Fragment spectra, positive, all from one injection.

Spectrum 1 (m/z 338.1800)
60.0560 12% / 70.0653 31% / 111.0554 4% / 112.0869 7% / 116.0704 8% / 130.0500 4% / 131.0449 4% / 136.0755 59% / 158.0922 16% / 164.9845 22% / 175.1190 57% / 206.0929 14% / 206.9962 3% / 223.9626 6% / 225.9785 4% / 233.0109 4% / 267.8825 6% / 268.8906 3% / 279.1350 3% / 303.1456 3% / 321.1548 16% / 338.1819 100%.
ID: [M+H]+ of C15H23N5O4; probably Kyotorphin, N=C(N)NCCCC(NC(=O)C(N)Cc1ccc(O)cc1)C(=O)O or a near isomer. Likely class: Carboxylic acids and derivatives. Retention 19 s.
Possible structures for C15H23N5O4 [M+H]+ (probability): 79% Kyotorphin, N=C(N)NCCCC(NC(=O)C(N)Cc1ccc(O)cc1)C(=O)O | 21% something else
Assigned peaks: 70.0653 = C4H8N+ | 111.0554 = C5H7N2O+ | 112.0869 = C5H10N3+ | 116.0704 = C5H10NO2+ | 130.0500 = C5H8NO3+ | 131.0449 = C4H7N2O3+ | 136.0755 = C8H10NO+ | 158.0922 = C6H12N3O2+ | 175.1190 = C6H15N4O2+ | 206.0929 = C10H12N3O2+ | 303.1456 = C15H19N4O3+ | 321.1548 = C15H21N4O4+ | 338.1819 = C15H24N5O4+ precursor

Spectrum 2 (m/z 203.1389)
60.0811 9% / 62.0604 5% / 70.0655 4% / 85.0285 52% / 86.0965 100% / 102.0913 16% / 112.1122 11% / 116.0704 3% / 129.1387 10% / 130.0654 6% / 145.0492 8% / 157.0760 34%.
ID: Ion C9H19N2O3+, likely [M+H]+ of C9H18N2O3; structure open. Likely class: Carboxylic acids and derivatives. Retention 24 s.
Assigned peaks: 60.0811 = C3H10N+ | 62.0604 = C2H8NO+ | 70.0655 = C4H8N+ | 85.0285 = C4H5O2+ | 86.0965 = C5H12N+ | 102.0913 = C5H12NO+ | 112.1122 = C7H14N+ | 129.1387 = C7H17N2+

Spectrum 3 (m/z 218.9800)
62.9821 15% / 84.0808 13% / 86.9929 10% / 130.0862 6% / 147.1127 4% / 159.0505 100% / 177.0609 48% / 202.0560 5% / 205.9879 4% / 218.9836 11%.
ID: Likely inorganic or metal-containing ion. This scan alone may not settle the call. Retention 14 s.

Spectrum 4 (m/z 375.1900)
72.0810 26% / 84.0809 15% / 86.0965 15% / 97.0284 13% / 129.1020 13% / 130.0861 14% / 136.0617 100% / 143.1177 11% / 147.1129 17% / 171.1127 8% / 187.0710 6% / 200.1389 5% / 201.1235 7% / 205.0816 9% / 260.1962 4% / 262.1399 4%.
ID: Low-mass fragments fit 171.1127 C8H15N2O2+, 147.1129 C6H15N2O2+, 143.1177 C7H15N2O+, 136.0617 C5H6N5+, 130.0861 C6H12NO2+, 129.1020 C6H13N2O+, 97.0284 C5H5O2+, 86.0965 C5H12N+, 84.0809 C5H10N+, 72.0810 C4H10N+. Often a marker: 136.0617 (protonated adenine), 84.0809 (lysine or pipecolate immonium); isomers are possible. Formula: undetermined. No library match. Retention 23 s.

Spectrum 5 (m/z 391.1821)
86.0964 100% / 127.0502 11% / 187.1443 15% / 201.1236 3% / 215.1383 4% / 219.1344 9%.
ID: Low-mass fragments fit 127.0502 C5H7N2O2+, 86.0964 C5H12N+. Often a marker: 86.0964 (leucine or isoleucine immonium); isomers are possible. Ranked ion formulas (unconfirmed): C15H27N4O8+, score 0.23. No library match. Retention 27 s.

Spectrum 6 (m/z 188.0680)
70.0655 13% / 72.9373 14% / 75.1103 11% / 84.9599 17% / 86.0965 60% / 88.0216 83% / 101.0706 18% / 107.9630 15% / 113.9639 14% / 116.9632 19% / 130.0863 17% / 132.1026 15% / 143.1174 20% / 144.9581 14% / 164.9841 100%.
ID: The ion is C9H11NNaO2+. This ion alone may not settle the call. Much of the strong signal is not assigned to this ion. Retention 31 s.

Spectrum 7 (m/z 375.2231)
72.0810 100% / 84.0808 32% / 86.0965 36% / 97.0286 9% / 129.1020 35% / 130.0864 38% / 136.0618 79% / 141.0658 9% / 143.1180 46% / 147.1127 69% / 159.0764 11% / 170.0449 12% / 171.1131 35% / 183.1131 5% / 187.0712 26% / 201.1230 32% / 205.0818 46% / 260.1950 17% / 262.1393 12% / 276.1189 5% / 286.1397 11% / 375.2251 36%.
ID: Ion formula probably C16H31N4O6+. Retention 22 s.
Possible structures for C16H30N4O6 [M+H]+ (probability): 16% glutamylvalyllysine, CC(C)C(NC(=O)C(N)CCC(=O)O)C(=O)NC(CCCCN)C(=O)O | 7% aspartylisoleucyllysine, CCC(C)C(NC(=O)C(N)CC(=O)O)C(=O)NC(CCCCN)C(=O)O | 4% leucylaspartyllysine, CC(C)CC(N)C(=O)NC(CC(=O)O)C(=O)NC(CCCCN)C(=O)O | 73% something else
Assigned peaks: 72.0810 = C4H10N+ | 84.0808 = C5H10N+ | 86.0965 = C5H12N+ | 97.0286 = C5H5O2+ | 129.1020 = C6H13N2O+ | 130.0864 = C6H12NO2+ | 141.0658 = C6H9N2O2+ | 143.1180 = C7H15N2O+ | 147.1127 = C6H15N2O2+ | 159.0764 = C6H11N2O3+ | 170.0449 = C7H8NO4+ | 171.1131 = C8H15N2O2+ | 183.1131 = C9H15N2O2+ | 187.0712 = C7H11N2O4+ | 201.1230 = C9H17N2O3+ | 205.0818 = C7H13N2O5+ | 262.1393 = C10H20N3O5+ | 276.1189 = C10H18N3O6+ | 286.1397 = C12H20N3O5+ | 375.2251 = C16H31N4O6+ precursor

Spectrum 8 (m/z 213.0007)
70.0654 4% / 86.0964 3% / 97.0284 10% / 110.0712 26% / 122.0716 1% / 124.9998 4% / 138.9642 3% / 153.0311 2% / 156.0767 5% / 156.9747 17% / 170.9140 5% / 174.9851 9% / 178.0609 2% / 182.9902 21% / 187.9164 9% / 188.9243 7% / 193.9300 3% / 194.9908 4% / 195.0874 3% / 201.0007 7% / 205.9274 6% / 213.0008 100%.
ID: Likely metal adduct ion. Retention 18 s.

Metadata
Organism or sample type: Mus musculus
Acquired on: Q Exactive
Preparation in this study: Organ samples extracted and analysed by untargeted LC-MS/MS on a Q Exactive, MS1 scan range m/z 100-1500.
Material: trachea
Sex: female
Project: ABX 3D Mouse Plates 22-28
Accession: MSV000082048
